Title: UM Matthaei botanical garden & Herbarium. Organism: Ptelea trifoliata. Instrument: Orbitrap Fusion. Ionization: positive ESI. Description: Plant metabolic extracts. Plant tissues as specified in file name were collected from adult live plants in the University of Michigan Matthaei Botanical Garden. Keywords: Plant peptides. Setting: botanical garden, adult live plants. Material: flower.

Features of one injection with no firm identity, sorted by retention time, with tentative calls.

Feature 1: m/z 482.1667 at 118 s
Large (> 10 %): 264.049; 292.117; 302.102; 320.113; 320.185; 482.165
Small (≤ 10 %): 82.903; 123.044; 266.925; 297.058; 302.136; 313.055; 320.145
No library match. Tentative formulas, best first: C22H28NO11+ (score 0.75, explains 79%). The first would be C22H24O11 as [M+NH4]+. Under C22H28NO11+: main product ions: 320.185 C18H26NO4+, 320.113 C16H18NO6+, 313.055 C13H13O9+, 302.102 C16H16NO5+, 292.117 C15H18NO5+, 264.049 C12H10NO6+, 123.044 C7H7O2+. Neutral losses: C6H10O5 to 320.113, C6H12O6 to 302.102.

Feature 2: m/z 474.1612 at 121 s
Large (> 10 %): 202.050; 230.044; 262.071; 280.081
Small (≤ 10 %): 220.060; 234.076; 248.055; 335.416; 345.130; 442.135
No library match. Tentative formulas, best first: C20H28NO12+ (score 0.83, explains 77%). Under C20H28NO12+: peaks explained: 442.135 C19H24NO11+, 280.081 C13H14NO6+, 262.071 C13H12NO5+, 248.055 C12H10NO5+, 234.076 C12H12NO4+, 230.044 C12H8NO4+, 202.050 C11H8NO3+.

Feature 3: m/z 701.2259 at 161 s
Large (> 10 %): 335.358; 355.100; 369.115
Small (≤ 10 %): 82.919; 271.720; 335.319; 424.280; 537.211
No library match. Tentative formulas, best first: C29H42NaO18+ (score 0.40, explains 69%).

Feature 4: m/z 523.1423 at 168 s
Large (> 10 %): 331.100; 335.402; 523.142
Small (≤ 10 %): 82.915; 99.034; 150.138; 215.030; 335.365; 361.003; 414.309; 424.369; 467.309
Ion C22H28NaO13+, likely [M+Na]+ of C22H28O13; structure open. Estimated probability 0.87.
Fragment ions: 215.030: C10H8NaO4+ | 331.100: C12H20NaO9+ | 523.142: C22H28NaO13+ (precursor)
Candidates for C22H28O13 [M+Na]+, with the chance of each: COc1cc2ccc(=O)oc2cc1OC1OC(COC2OC(C)C(O)C(O)C2O)C(O)C(O)C1O 0.37 | COc1cc(OC2OC(COC3OC(C)C(O)C(O)C3O)C(O)C(O)C2O)c2oc(=O)ccc2c1 0.06 | Cc1cc(=O)c2c(O)cc(OC3OC(C)C(OC4OC(CO)C(O)C(O)C4O)C(O)C3O)cc2o1 0.05 | COc1cc2ccc(=O)oc2cc1OC1OC(CO)C(O)C(O)C1OC1OC(C)C(O)C(O)C1O 0.03 | not listed 0.49

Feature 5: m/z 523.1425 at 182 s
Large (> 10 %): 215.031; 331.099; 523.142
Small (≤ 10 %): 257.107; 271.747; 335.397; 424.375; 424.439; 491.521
[M+Na]+ of C22H28O13; a weak lead is COc1cc2ccc(=O)oc2cc1OC1OC(COC2OC(C)C(O)C(O)C2O)C(O)C(O)C1O or something close to it. Estimated probability 0.57.
Fragment ions: 215.031: C10H8NaO4+ | 331.099: C12H20NaO9+ | 523.142: C22H28NaO13+ (precursor)
Candidates for C22H28O13 [M+Na]+, with the chance of each: COc1cc2ccc(=O)oc2cc1OC1OC(COC2OC(C)C(O)C(O)C2O)C(O)C(O)C1O 0.57 | COc1cc(OC2OC(COC3OC(C)C(O)C(O)C3O)C(O)C(O)C2O)c2oc(=O)ccc2c1 0.05 | COc1cc2ccc(=O)oc2cc1OC1OC(CO)C(O)C(O)C1OC1OC(C)C(O)C(O)C1O 0.03 | not listed 0.35

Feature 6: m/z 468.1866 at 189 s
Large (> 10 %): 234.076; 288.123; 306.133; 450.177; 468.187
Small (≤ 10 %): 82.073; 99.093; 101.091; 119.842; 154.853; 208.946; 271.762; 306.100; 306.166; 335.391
Ion C22H30NO10+, likely [M+H]+ of C22H29NO10; structure open. Class: Quinolines and derivatives. Estimated probability 0.89.
Fragment ions: 234.076: C12H12NO4+ | 288.123: C16H18NO4+ | 306.133: C16H20NO5+ | 450.177: C22H28NO9+ | 468.187: C22H30NO10+ (precursor)

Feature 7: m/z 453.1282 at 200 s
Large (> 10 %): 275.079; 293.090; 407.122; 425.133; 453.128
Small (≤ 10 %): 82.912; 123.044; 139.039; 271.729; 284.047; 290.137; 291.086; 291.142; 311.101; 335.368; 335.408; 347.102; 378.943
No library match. Tentative formulas, best first: C23H21N2O8+ (score 0.56, explains 72%). The first would be C23H20N2O8 as [M+H]+. Under C23H21N2O8+: assigned ions: 425.133 C22H21N2O7+, 407.122 C22H19N2O6+, 347.102 C20H15N2O4+, 311.101 C17H15N2O4+, 291.086 C15H15O6+, 139.039 C7H7O3+, 123.044 C7H7O2+. Neutral losses: CO to 425.133, CH2O2 to 407.122.

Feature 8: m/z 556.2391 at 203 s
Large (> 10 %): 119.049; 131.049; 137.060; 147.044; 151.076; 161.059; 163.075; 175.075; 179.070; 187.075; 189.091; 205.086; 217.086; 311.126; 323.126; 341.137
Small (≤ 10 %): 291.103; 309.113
[M+NH4]+ of C26H34O12; a weak lead is COc1cc(C(OC2OC(CO)C(O)C(O)C2O)C(CO)Oc2ccc(C=CCO)cc2OC)ccc1O or something close to it. Estimated probability 0.53.
Fragment ions: 119.049: C8H7O+ | 131.049: C9H7O+ | 137.060: C8H9O2+ | 147.044: C9H7O2+ | 151.076: C9H11O2+ | 161.059: C10H9O2+ | 163.075: C10H11O2+ | 175.075: C11H11O2+ | 179.070: C10H11O3+ | 187.075: C12H11O2+ | 189.091: C12H13O2+ | 205.086: C12H13O3+ | 217.086: C13H13O3+
Candidates for C26H34O12 [M+NH4]+, with the chance of each: Citrusin A, COc1cc(C=CCO)ccc1OC(CO)C(O)c1ccc(OC2OC(CO)C(O)C(O)C2O)c(OC)c1 0.30 | COc1ccc(C(OC2OC(CO)C(O)C(O)C2O)C(CO)Oc2ccc(C=CCO)cc2OC)cc1O 0.13 | COc1cc(C(OC2OC(CO)C(O)C(O)C2O)C(CO)Oc2ccc(C=CCO)cc2OC)ccc1O 0.11 | COc1cc(C(O)C(CO)Oc2ccc(C=CCOC3OC(CO)C(O)C(O)C3O)cc2OC)ccc1O 0.07 | COc1cc(C(O)C(COC2OC(CO)C(O)C(O)C2O)Oc2ccc(C=CCO)cc2OC)ccc1O 0.07 | not listed 0.32

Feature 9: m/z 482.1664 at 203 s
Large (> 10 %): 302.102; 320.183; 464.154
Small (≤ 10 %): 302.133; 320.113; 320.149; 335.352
Ion C22H28NO11+, likely [M+H]+ of C22H27NO11; structure open. Estimated probability 0.88.
Fragment ions: 302.102: C16H16NO5+ | 320.113: C16H18NO6+ | 464.154: C22H26NO10+

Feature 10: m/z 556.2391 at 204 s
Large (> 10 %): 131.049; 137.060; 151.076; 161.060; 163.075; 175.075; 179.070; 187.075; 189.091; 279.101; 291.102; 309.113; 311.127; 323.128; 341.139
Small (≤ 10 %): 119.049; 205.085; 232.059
[M+NH4]+ of C26H34O12; a weak lead is COc1cc(C(OC2OC(CO)C(O)C(O)C2O)C(CO)Oc2ccc(C=CCO)cc2OC)ccc1O or something close to it. Estimated probability 0.53.
Fragment ions: 119.049: C8H7O+ | 131.049: C9H7O+ | 137.060: C8H9O2+ | 151.076: C9H11O2+ | 161.060: C10H9O2+ | 163.075: C10H11O2+ | 175.075: C11H11O2+ | 179.070: C10H11O3+ | 187.075: C12H11O2+ | 189.091: C12H13O2+ | 205.085: C12H13O3+ | 232.059: C12H10NO4+ | 279.101: C18H15O3+ | 291.102: C19H15O3+
Candidates for C26H34O12 [M+NH4]+, with the chance of each: Citrusin A, COc1cc(C=CCO)ccc1OC(CO)C(O)c1ccc(OC2OC(CO)C(O)C(O)C2O)c(OC)c1 0.30 | COc1ccc(C(OC2OC(CO)C(O)C(O)C2O)C(CO)Oc2ccc(C=CCO)cc2OC)cc1O 0.13 | COc1cc(C(OC2OC(CO)C(O)C(O)C2O)C(CO)Oc2ccc(C=CCO)cc2OC)ccc1O 0.11 | COc1cc(C(O)C(CO)Oc2ccc(C=CCOC3OC(CO)C(O)C(O)C3O)cc2OC)ccc1O 0.07 | COc1cc(C(O)C(COC2OC(CO)C(O)C(O)C2O)Oc2ccc(C=CCO)cc2OC)ccc1O 0.07 | not listed 0.32

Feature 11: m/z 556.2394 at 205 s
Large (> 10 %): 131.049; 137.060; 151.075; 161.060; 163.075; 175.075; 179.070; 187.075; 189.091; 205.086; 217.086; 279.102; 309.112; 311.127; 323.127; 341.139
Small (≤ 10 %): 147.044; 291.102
[M+NH4]+ of C26H34O12; a weak lead is COc1cc(C(OC2OC(CO)C(O)C(O)C2O)C(CO)Oc2ccc(C=CCO)cc2OC)ccc1O or something close to it. Estimated probability 0.53.
Fragment ions: 131.049: C9H7O+ | 137.060: C8H9O2+ | 147.044: C9H7O2+ | 151.075: C9H11O2+ | 161.060: C10H9O2+ | 163.075: C10H11O2+ | 175.075: C11H11O2+ | 179.070: C10H11O3+ | 187.075: C12H11O2+ | 189.091: C12H13O2+ | 205.086: C12H13O3+ | 217.086: C13H13O3+ | 279.102: C18H15O3+ | 291.102: C19H15O3+
Candidates for C26H34O12 [M+NH4]+, with the chance of each: Citrusin A, COc1cc(C=CCO)ccc1OC(CO)C(O)c1ccc(OC2OC(CO)C(O)C(O)C2O)c(OC)c1 0.30 | COc1ccc(C(OC2OC(CO)C(O)C(O)C2O)C(CO)Oc2ccc(C=CCO)cc2OC)cc1O 0.13 | COc1cc(C(OC2OC(CO)C(O)C(O)C2O)C(CO)Oc2ccc(C=CCO)cc2OC)ccc1O 0.11 | COc1cc(C(O)C(CO)Oc2ccc(C=CCOC3OC(CO)C(O)C(O)C3O)cc2OC)ccc1O 0.07 | COc1cc(C(O)C(COC2OC(CO)C(O)C(O)C2O)Oc2ccc(C=CCO)cc2OC)ccc1O 0.07 | not listed 0.32

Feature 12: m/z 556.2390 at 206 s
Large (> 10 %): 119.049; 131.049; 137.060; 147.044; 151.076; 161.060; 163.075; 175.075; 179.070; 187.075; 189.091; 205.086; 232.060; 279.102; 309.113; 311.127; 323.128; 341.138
[M+NH4]+ of C26H34O12; a weak lead is COc1cc(C(OC2OC(CO)C(O)C(O)C2O)C(CO)Oc2ccc(C=CCO)cc2OC)ccc1O or something close to it. Estimated probability 0.53.
Fragment ions: 119.049: C8H7O+ | 131.049: C9H7O+ | 137.060: C8H9O2+ | 147.044: C9H7O2+ | 151.076: C9H11O2+ | 161.060: C10H9O2+ | 163.075: C10H11O2+ | 175.075: C11H11O2+ | 179.070: C10H11O3+ | 187.075: C12H11O2+ | 189.091: C12H13O2+ | 205.086: C12H13O3+ | 232.060: C12H10NO4+ | 279.102: C18H15O3+
Candidates for C26H34O12 [M+NH4]+, with the chance of each: Citrusin A, COc1cc(C=CCO)ccc1OC(CO)C(O)c1ccc(OC2OC(CO)C(O)C(O)C2O)c(OC)c1 0.30 | COc1ccc(C(OC2OC(CO)C(O)C(O)C2O)C(CO)Oc2ccc(C=CCO)cc2OC)cc1O 0.13 | COc1cc(C(OC2OC(CO)C(O)C(O)C2O)C(CO)Oc2ccc(C=CCO)cc2OC)ccc1O 0.11 | COc1cc(C(O)C(CO)Oc2ccc(C=CCOC3OC(CO)C(O)C(O)C3O)cc2OC)ccc1O 0.07 | COc1cc(C(O)C(COC2OC(CO)C(O)C(O)C2O)Oc2ccc(C=CCO)cc2OC)ccc1O 0.07 | not listed 0.32

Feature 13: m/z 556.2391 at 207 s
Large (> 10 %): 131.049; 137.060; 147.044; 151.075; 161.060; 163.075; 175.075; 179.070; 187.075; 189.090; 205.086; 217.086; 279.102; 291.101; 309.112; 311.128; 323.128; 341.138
[M+NH4]+ of C26H34O12; a weak lead is COc1cc(C(OC2OC(CO)C(O)C(O)C2O)C(CO)Oc2ccc(C=CCO)cc2OC)ccc1O or something close to it. Estimated probability 0.53.
Fragment ions: 131.049: C9H7O+ | 137.060: C8H9O2+ | 147.044: C9H7O2+ | 151.075: C9H11O2+ | 161.060: C10H9O2+ | 163.075: C10H11O2+ | 175.075: C11H11O2+ | 179.070: C10H11O3+ | 187.075: C12H11O2+ | 189.090: C12H13O2+ | 205.086: C12H13O3+ | 217.086: C13H13O3+ | 279.102: C18H15O3+ | 291.101: C19H15O3+
Candidates for C26H34O12 [M+NH4]+, with the chance of each: Citrusin A, COc1cc(C=CCO)ccc1OC(CO)C(O)c1ccc(OC2OC(CO)C(O)C(O)C2O)c(OC)c1 0.30 | COc1ccc(C(OC2OC(CO)C(O)C(O)C2O)C(CO)Oc2ccc(C=CCO)cc2OC)cc1O 0.13 | COc1cc(C(OC2OC(CO)C(O)C(O)C2O)C(CO)Oc2ccc(C=CCO)cc2OC)ccc1O 0.11 | COc1cc(C(O)C(CO)Oc2ccc(C=CCOC3OC(CO)C(O)C(O)C3O)cc2OC)ccc1O 0.07 | COc1cc(C(O)C(COC2OC(CO)C(O)C(O)C2O)Oc2ccc(C=CCO)cc2OC)ccc1O 0.07 | not listed 0.32

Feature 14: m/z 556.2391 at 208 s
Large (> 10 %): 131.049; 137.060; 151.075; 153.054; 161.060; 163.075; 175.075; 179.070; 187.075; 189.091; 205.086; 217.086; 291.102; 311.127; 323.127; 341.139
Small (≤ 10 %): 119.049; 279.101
[M+NH4]+ of C26H34O12; a weak lead is COc1cc(C(OC2OC(CO)C(O)C(O)C2O)C(CO)Oc2ccc(C=CCO)cc2OC)ccc1O or something close to it. Estimated probability 0.53.
Fragment ions: 119.049: C8H7O+ | 131.049: C9H7O+ | 137.060: C8H9O2+ | 151.075: C9H11O2+ | 153.054: C8H9O3+ | 161.060: C10H9O2+ | 163.075: C10H11O2+ | 175.075: C11H11O2+ | 179.070: C10H11O3+ | 187.075: C12H11O2+ | 189.091: C12H13O2+ | 205.086: C12H13O3+ | 217.086: C13H13O3+ | 279.101: C18H15O3+ | 291.102: C19H15O3+
Candidates for C26H34O12 [M+NH4]+, with the chance of each: Citrusin A, COc1cc(C=CCO)ccc1OC(CO)C(O)c1ccc(OC2OC(CO)C(O)C(O)C2O)c(OC)c1 0.30 | COc1ccc(C(OC2OC(CO)C(O)C(O)C2O)C(CO)Oc2ccc(C=CCO)cc2OC)cc1O 0.13 | COc1cc(C(OC2OC(CO)C(O)C(O)C2O)C(CO)Oc2ccc(C=CCO)cc2OC)ccc1O 0.11 | COc1cc(C(O)C(CO)Oc2ccc(C=CCOC3OC(CO)C(O)C(O)C3O)cc2OC)ccc1O 0.07 | COc1cc(C(O)C(COC2OC(CO)C(O)C(O)C2O)Oc2ccc(C=CCO)cc2OC)ccc1O 0.07 | not listed 0.32

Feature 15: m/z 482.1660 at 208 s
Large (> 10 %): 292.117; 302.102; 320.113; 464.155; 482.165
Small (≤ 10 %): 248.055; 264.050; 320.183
Ion C22H28NO11+, likely [M+H]+ of C22H27NO11; structure open. Estimated probability 0.88.
Fragment ions: 264.050: C12H10NO6+ | 292.117: C15H18NO5+ | 302.102: C16H16NO5+ | 320.113: C16H18NO6+ | 464.155: C22H26NO10+ | 482.165: C22H28NO11+ (precursor)

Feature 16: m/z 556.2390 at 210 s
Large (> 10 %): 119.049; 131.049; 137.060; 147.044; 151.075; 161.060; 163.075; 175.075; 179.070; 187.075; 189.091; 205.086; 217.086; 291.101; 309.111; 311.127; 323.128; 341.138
[M+NH4]+ of C26H34O12; a weak lead is COc1cc(C(OC2OC(CO)C(O)C(O)C2O)C(CO)Oc2ccc(C=CCO)cc2OC)ccc1O or something close to it. Estimated probability 0.53.
Fragment ions: 119.049: C8H7O+ | 131.049: C9H7O+ | 137.060: C8H9O2+ | 147.044: C9H7O2+ | 151.075: C9H11O2+ | 161.060: C10H9O2+ | 163.075: C10H11O2+ | 175.075: C11H11O2+ | 179.070: C10H11O3+ | 187.075: C12H11O2+ | 189.091: C12H13O2+ | 205.086: C12H13O3+ | 217.086: C13H13O3+ | 291.101: C19H15O3+
Candidates for C26H34O12 [M+NH4]+, with the chance of each: Citrusin A, COc1cc(C=CCO)ccc1OC(CO)C(O)c1ccc(OC2OC(CO)C(O)C(O)C2O)c(OC)c1 0.30 | COc1ccc(C(OC2OC(CO)C(O)C(O)C2O)C(CO)Oc2ccc(C=CCO)cc2OC)cc1O 0.13 | COc1cc(C(OC2OC(CO)C(O)C(O)C2O)C(CO)Oc2ccc(C=CCO)cc2OC)ccc1O 0.11 | COc1cc(C(O)C(CO)Oc2ccc(C=CCOC3OC(CO)C(O)C(O)C3O)cc2OC)ccc1O 0.07 | COc1cc(C(O)C(COC2OC(CO)C(O)C(O)C2O)Oc2ccc(C=CCO)cc2OC)ccc1O 0.07 | not listed 0.32

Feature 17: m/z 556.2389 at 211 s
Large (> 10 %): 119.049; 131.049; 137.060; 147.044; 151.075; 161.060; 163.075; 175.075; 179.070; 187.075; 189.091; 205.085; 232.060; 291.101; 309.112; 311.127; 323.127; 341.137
[M+NH4]+ of C26H34O12; a weak lead is COc1cc(C(OC2OC(CO)C(O)C(O)C2O)C(CO)Oc2ccc(C=CCO)cc2OC)ccc1O or something close to it. Estimated probability 0.53.
Fragment ions: 119.049: C8H7O+ | 131.049: C9H7O+ | 137.060: C8H9O2+ | 147.044: C9H7O2+ | 151.075: C9H11O2+ | 161.060: C10H9O2+ | 163.075: C10H11O2+ | 175.075: C11H11O2+ | 179.070: C10H11O3+ | 187.075: C12H11O2+ | 189.091: C12H13O2+ | 205.085: C12H13O3+ | 232.060: C12H10NO4+ | 291.101: C19H15O3+
Candidates for C26H34O12 [M+NH4]+, with the chance of each: Citrusin A, COc1cc(C=CCO)ccc1OC(CO)C(O)c1ccc(OC2OC(CO)C(O)C(O)C2O)c(OC)c1 0.30 | COc1ccc(C(OC2OC(CO)C(O)C(O)C2O)C(CO)Oc2ccc(C=CCO)cc2OC)cc1O 0.13 | COc1cc(C(OC2OC(CO)C(O)C(O)C2O)C(CO)Oc2ccc(C=CCO)cc2OC)ccc1O 0.11 | COc1cc(C(O)C(CO)Oc2ccc(C=CCOC3OC(CO)C(O)C(O)C3O)cc2OC)ccc1O 0.07 | COc1cc(C(O)C(COC2OC(CO)C(O)C(O)C2O)Oc2ccc(C=CCO)cc2OC)ccc1O 0.07 | not listed 0.32

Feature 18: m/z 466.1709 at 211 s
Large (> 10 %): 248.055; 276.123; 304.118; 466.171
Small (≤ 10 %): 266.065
Ion C22H28NO10+, likely [M+H]+ of C22H27NO10; structure open. Estimated probability 0.86.
Fragment ions: 248.055: C12H10NO5+ | 266.065: C12H12NO6+ | 276.123: C15H18NO4+ | 304.118: C16H18NO5+ | 466.171: C22H28NO10+ (precursor)

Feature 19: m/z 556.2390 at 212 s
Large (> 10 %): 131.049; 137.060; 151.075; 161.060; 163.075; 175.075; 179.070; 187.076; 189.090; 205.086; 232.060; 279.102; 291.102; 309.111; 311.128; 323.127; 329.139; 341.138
[M+NH4]+ of C26H34O12; a weak lead is COc1cc(C(OC2OC(CO)C(O)C(O)C2O)C(CO)Oc2ccc(C=CCO)cc2OC)ccc1O or something close to it. Estimated probability 0.53.
Fragment ions: 131.049: C9H7O+ | 137.060: C8H9O2+ | 151.075: C9H11O2+ | 161.060: C10H9O2+ | 163.075: C10H11O2+ | 175.075: C11H11O2+ | 179.070: C10H11O3+ | 187.076: C12H11O2+ | 189.090: C12H13O2+ | 205.086: C12H13O3+ | 232.060: C12H10NO4+ | 279.102: C18H15O3+ | 291.102: C19H15O3+ | 329.139: C19H21O5+
Candidates for C26H34O12 [M+NH4]+, with the chance of each: Citrusin A, COc1cc(C=CCO)ccc1OC(CO)C(O)c1ccc(OC2OC(CO)C(O)C(O)C2O)c(OC)c1 0.30 | COc1ccc(C(OC2OC(CO)C(O)C(O)C2O)C(CO)Oc2ccc(C=CCO)cc2OC)cc1O 0.13 | COc1cc(C(OC2OC(CO)C(O)C(O)C2O)C(CO)Oc2ccc(C=CCO)cc2OC)ccc1O 0.11 | COc1cc(C(O)C(CO)Oc2ccc(C=CCOC3OC(CO)C(O)C(O)C3O)cc2OC)ccc1O 0.07 | COc1cc(C(O)C(COC2OC(CO)C(O)C(O)C2O)Oc2ccc(C=CCO)cc2OC)ccc1O 0.07 | not listed 0.32

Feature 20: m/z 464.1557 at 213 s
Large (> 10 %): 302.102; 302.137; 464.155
Ion C22H26NO10+, likely [M+H]+ of C22H25NO10; structure open. Estimated probability 0.70.
Fragment ions: 302.102: C16H16NO5+ | 302.137: C17H20NO4+ | 464.155: C22H26NO10+ (precursor)

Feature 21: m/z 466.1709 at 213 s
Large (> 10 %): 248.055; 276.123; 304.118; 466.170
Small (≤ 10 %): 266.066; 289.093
Ion C22H28NO10+, likely [M+H]+ of C22H27NO10; structure open. Estimated probability 0.86.
Fragment ions: 248.055: C12H10NO5+ | 276.123: C15H18NO4+ | 289.093: C12H17O8+ | 304.118: C16H18NO5+ | 466.170: C22H28NO10+ (precursor)

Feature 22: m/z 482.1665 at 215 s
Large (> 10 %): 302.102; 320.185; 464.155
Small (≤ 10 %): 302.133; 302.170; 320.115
Ion C22H28NO11+, likely [M+H]+ of C22H27NO11; structure open. Estimated probability 0.89.
Fragment ions: 302.102: C16H16NO5+ | 320.185: C18H26NO4+ | 464.155: C22H26NO10+

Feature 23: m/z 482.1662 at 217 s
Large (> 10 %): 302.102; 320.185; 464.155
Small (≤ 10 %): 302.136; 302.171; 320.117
Ion C22H28NO11+, likely [M+H]+ of C22H27NO11; structure open. Estimated probability 0.88.
Fragment ions: 302.102: C16H16NO5+ | 320.185: C18H26NO4+ | 464.155: C22H26NO10+

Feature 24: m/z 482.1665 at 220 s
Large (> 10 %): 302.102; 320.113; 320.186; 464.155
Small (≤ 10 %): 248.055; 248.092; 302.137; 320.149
Ion C22H28NO11+, likely [M+H]+ of C22H27NO11; structure open. Estimated probability 0.89.
Fragment ions: 248.055: C12H10NO5+ | 302.102: C16H16NO5+ | 302.137: C17H20NO4+ | 320.113: C16H18NO6+ | 320.149: C17H22NO5+ | 320.186: C18H26NO4+ | 464.155: C22H26NO10+

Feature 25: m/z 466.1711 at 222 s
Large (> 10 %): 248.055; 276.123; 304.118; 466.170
Ion C22H28NO10+, likely [M+H]+ of C22H27NO10; structure open. Estimated probability 0.86.
Fragment ions: 248.055: C12H10NO5+ | 276.123: C15H18NO4+ | 304.118: C16H18NO5+ | 466.170: C22H28NO10+ (precursor)
